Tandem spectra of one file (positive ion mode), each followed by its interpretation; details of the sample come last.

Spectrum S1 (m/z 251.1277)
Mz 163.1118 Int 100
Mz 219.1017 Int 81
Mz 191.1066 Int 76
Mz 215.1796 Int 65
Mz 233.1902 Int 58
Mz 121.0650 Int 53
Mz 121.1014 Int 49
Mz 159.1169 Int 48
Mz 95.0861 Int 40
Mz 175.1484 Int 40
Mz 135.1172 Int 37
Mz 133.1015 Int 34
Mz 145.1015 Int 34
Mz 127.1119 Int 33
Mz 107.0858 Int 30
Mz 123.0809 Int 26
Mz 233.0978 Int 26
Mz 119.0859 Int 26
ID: Likely formula C14H18O4 ([M+H]+, ion C14H19O4+). (p = 0.85). Eluted at 601 s.
Assigned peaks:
m/z 219.1017 C13H15O3+ (CH4O lost)
m/z 191.1066 C12H15O2+ (C2H4O2 lost)
m/z 163.1118 C11H15O+ (C3H4O3 lost)
m/z 159.1169 C12H15+ (C2H4O4 lost)
m/z 145.1015 C11H13+
m/z 135.1172 C10H15+
m/z 133.1015 C10H13+
m/z 127.1119 C8H15O+
m/z 123.0809 C8H11O+
m/z 121.1014 C9H13+
m/z 121.0650 C8H9O+
m/z 119.0859 C9H11+
m/z 107.0858 C8H11+
m/z 95.0861 C7H11+

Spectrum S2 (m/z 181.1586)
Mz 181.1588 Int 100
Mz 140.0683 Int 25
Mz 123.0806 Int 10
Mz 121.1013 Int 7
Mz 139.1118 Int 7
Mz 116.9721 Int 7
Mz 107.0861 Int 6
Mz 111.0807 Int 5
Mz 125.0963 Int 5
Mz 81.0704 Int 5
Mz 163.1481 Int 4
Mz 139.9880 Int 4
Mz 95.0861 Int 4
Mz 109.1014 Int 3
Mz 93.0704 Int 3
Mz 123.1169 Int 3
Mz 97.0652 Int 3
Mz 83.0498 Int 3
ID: Composition C12H21O+; not identified further. Possibly formed in the source. (p = 1.00). Eluted at 601 s.
Assigned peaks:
m/z 181.1588 precursor
m/z 163.1481 C12H19+ (H2O lost)
m/z 139.1118 C9H15O+ (C3H6 lost)
m/z 125.0963 C8H13O+ (C4H8 lost)
m/z 123.1169 C9H15+ (C3H6O lost)
m/z 123.0806 C8H11O+ (C4H10 lost)
m/z 121.1013 C9H13+ (C3H8O lost)
m/z 111.0807 C7H11O+ (C5H10 lost)
m/z 109.1014 C8H13+ (C4H8O lost)
m/z 107.0861 C8H11+ (C4H10O lost)
m/z 97.0652 C6H9O+ (C6H12 lost)
m/z 95.0861 C7H11+ (C5H10O lost)
m/z 93.0704 C7H9+ (C5H12O lost)
m/z 83.0498 C5H7O+ (C7H14 lost)
m/z 81.0704 C6H9+

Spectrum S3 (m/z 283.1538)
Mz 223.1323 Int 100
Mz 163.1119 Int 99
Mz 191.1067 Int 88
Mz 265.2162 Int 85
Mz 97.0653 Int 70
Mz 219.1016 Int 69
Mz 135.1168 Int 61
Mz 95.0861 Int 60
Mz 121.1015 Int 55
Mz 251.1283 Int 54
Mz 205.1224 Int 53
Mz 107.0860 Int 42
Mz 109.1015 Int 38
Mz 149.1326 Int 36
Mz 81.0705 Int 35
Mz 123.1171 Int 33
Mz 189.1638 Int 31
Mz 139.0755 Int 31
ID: Likely formula C15H22O5 ([M+H]+, ion C15H23O5+). (p = 0.86). Eluted at 601 s.
Assigned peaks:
m/z 251.1283 C14H19O4+ (CH4O lost)
m/z 219.1016 C13H15O3+ (C2H8O2 lost)
m/z 205.1224 C13H17O2+ (C2H6O3 lost)
m/z 191.1067 C12H15O2+ (C3H8O3 lost)
m/z 163.1119 C11H15O+
m/z 149.1326 C11H17+
m/z 139.0755 C8H11O2+
m/z 135.1168 C10H15+
m/z 123.1171 C9H15+
m/z 121.1015 C9H13+
m/z 109.1015 C8H13+
m/z 107.0860 C8H11+
m/z 97.0653 C6H9O+
m/z 95.0861 C7H11+
m/z 81.0705 C6H9+

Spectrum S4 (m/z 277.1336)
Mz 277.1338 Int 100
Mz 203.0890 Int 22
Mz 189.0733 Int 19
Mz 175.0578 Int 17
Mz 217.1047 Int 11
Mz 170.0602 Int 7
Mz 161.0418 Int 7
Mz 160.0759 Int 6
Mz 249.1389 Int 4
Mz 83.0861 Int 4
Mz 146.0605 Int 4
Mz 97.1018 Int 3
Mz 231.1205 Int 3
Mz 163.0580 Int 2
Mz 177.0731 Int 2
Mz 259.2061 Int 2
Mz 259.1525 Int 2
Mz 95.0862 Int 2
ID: Composition C18H17N2O+; not identified further. A better scan would help confirm this. Eluted at 604 s.

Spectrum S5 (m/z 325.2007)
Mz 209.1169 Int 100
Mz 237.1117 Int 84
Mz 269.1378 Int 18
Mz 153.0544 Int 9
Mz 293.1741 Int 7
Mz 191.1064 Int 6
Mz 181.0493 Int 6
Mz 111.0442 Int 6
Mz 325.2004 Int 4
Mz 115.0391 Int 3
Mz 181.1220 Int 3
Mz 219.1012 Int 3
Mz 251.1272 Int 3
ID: Likely formula C18H28O5 ([M+H]+, ion C18H29O5+). Eluted at 605 s.

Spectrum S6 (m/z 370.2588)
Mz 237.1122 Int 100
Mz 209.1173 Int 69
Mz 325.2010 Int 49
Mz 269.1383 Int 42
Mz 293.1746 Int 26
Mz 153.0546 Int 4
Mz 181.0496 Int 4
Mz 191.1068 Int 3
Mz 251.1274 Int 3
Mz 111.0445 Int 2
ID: Best ion formula, uncertain: C20H36NO5+. (p = 0.58). Eluted at 606 s.
Assigned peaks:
m/z 325.2010 C18H29O5+ (C2H7N lost)
m/z 293.1746 C17H25O4+ (C3H11NO lost)
m/z 269.1383 C14H21O5+
m/z 209.1173 C12H17O3+

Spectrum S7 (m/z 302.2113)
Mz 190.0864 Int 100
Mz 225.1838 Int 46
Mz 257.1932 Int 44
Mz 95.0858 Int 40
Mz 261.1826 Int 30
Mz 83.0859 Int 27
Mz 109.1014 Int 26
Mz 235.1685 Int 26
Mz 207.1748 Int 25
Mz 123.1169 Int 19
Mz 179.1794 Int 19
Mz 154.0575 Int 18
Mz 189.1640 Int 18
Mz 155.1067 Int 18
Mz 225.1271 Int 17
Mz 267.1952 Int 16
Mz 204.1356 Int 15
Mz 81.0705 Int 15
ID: Best ion formula, uncertain: C19H28NO2+. (p = 0.54). Eluted at 608 s.
Assigned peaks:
m/z 225.1271 C16H17O+ (C3H11NO lost)
m/z 207.1748 C14H23O+ (C5H5NO lost)
m/z 190.0864 C11H12NO2+
m/z 189.1640 C14H21+
m/z 179.1794 C13H23+
m/z 155.1067 C9H15O2+
m/z 123.1169 C9H15+
m/z 109.1014 C8H13+
m/z 95.0858 C7H11+
m/z 83.0859 C6H11+
m/z 81.0705 C6H9+

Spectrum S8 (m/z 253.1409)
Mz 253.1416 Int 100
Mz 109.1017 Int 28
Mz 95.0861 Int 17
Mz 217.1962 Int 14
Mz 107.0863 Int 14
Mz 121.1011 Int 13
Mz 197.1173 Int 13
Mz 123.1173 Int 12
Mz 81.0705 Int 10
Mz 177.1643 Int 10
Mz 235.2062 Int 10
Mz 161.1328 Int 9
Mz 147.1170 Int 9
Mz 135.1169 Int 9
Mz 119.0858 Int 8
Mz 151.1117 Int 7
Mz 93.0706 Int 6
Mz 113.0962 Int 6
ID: Likely formula C12H22O4 ([M+Na]+, ion C12H22NaO4+). This ion alone may not settle the call. (p = 0.72). Eluted at 608 s.
Assigned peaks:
m/z 253.1416 precursor
m/z 197.1173 C11H17O3+ (CH5NaO lost)
m/z 161.1328 C12H17+ (H5NaO4 lost)
m/z 151.1117 C10H15O+
m/z 147.1170 C11H15+
m/z 135.1169 C10H15+
m/z 123.1173 C9H15+
m/z 121.1011 C9H13+
m/z 119.0858 C9H11+
m/z 113.0962 C7H13O+
m/z 109.1017 C8H13+
m/z 107.0863 C8H11+
m/z 95.0861 C7H11+
m/z 93.0706 C7H9+
m/z 81.0705 C6H9+

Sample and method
Source given for the study: environmental samples
Acquired on: Q Exactive
Study design: Marine dissolved organic matter from surface seawater at a pier was analysed by two-dimensional LC-MS/MS. Fractions from the first-dimension separation and pooled samples were measured, with blanks for background.
Material: seawater dissolved organic matter
Setting: surface seawater, pier
Method: acidic mobile phase
Data set: 2D-DOM I
